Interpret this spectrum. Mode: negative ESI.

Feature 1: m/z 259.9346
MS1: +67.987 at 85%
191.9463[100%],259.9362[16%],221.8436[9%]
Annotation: Reads as inorganic or metal-containing ion. A better scan would help confirm this. tR 410 s. Collision energy 25.

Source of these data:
Organism: Homo sapiens
Instrument: ABI Sciex 6600 TripleTOF
Study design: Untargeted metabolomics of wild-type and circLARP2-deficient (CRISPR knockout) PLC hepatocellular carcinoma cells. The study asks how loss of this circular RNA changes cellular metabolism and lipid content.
Run details: genotype: wild type; material: Cultured cells; strain: PLC/PRF/5 (PLC) hepatocellular carcinoma cell line; chromatography: HILIC; ACQUITY UPLC BEH Amide (100 x 2.1mm,1.7um)
Dataset: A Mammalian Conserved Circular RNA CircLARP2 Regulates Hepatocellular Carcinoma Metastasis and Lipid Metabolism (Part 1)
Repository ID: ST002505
